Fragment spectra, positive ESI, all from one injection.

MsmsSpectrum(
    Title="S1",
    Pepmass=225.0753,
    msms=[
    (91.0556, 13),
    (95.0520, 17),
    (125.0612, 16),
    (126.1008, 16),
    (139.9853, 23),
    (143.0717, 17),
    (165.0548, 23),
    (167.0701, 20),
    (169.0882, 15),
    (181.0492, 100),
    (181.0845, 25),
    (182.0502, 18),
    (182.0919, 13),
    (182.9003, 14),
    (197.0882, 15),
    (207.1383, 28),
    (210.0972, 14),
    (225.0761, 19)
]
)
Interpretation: Ion formula C11H13O5+; adduct and structure open. This scan alone may not settle the call. Retention 2.8 min.

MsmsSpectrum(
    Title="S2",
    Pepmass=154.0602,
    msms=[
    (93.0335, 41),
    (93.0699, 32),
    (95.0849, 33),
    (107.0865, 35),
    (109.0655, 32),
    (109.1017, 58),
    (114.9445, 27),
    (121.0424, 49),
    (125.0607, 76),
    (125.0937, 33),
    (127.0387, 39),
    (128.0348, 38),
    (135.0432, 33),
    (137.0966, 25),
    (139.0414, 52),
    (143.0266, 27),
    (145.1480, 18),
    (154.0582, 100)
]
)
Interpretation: Formula: undetermined. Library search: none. Retention 2.9 min.

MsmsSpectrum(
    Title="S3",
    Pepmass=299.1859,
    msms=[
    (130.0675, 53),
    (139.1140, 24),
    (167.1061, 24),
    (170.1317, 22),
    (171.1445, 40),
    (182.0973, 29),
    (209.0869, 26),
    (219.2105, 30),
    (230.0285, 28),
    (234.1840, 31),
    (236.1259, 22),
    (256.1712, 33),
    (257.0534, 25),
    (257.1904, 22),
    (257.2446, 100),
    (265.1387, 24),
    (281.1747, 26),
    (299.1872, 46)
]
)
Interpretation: Tentative composition C16H27O5+. This scan alone may not settle the call. Much of the strong signal is not assigned to this ion. Retention 2.9 min.

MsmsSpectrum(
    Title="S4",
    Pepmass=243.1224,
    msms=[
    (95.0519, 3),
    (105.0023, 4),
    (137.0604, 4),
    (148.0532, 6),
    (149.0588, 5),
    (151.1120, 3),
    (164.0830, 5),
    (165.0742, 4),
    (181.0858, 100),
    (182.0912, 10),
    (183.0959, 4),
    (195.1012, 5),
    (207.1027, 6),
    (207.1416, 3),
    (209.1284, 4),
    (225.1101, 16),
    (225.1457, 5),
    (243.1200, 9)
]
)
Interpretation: Ion C12H19O5+, likely [M+H]+ of C12H18O5; structure open. Estimated probability 0.79. Retention 2.9 min.
Chance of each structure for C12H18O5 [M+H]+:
  0.09 CCCc1oc(CCC(O)O)c(C(=O)O)c1C
  0.03 COc1cc(CC(O)CO)cc(OC)c1OC
  0.88 none of these
Peak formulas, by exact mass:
  m/z 149.0588 C9H9O2+ (loss of C3H10O3)
  m/z 181.0858 C10H13O3+ (loss of C2H6O2)
  m/z 195.1012 C11H15O3+ (loss of CH4O2)
  m/z 207.1027 C12H15O3+ (loss of 2 H2O)
  m/z 243.1200 C12H19O5+ (precursor)

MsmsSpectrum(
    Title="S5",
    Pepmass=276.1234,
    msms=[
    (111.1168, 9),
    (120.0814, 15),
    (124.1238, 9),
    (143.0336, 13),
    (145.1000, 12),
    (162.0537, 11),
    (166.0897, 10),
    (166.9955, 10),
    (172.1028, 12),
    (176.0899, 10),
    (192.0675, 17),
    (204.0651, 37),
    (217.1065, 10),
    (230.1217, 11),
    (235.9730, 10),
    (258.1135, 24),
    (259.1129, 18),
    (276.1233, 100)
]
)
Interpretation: Ion C15H18NO4+, likely [M+H]+ of C15H17NO4; structure open. Retention 2.9 min.

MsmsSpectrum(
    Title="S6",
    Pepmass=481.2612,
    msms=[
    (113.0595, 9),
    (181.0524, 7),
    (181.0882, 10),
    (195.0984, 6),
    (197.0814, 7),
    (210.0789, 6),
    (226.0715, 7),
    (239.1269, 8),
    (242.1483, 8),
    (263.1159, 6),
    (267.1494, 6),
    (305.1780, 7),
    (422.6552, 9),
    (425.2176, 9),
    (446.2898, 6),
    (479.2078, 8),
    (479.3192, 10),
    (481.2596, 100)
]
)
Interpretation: Tentative composition C20H42NaO11+. This ion alone may not settle the call. Retention 3.0 min.

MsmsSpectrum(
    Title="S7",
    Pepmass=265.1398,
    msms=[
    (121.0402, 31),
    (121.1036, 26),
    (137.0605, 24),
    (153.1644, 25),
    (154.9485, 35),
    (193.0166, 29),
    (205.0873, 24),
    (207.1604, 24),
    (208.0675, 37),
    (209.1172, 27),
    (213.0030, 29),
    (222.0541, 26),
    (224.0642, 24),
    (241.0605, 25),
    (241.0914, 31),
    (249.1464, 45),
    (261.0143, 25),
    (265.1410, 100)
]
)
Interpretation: Tentative composition C13H22NaO4+. This ion alone may not settle the call. Much of the strong signal is not assigned to this ion. Retention 3.0 min.

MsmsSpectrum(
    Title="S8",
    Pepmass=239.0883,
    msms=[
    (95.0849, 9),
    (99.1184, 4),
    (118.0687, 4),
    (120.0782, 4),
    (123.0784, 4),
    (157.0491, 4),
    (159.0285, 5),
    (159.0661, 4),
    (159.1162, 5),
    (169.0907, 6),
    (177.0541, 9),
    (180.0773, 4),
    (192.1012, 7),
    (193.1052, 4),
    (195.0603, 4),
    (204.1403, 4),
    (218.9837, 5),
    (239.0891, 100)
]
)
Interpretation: Tentative composition C10H16NaO5+. This ion alone may not settle the call. Retention 3.0 min.

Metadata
Species: Homo sapiens
Instrument: maXis
Preparation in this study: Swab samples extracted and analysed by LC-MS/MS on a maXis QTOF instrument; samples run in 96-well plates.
This injection: material: skin of right hand
Project: Amazon skin and environmental samples
Keywords: Amazon, skin, environment
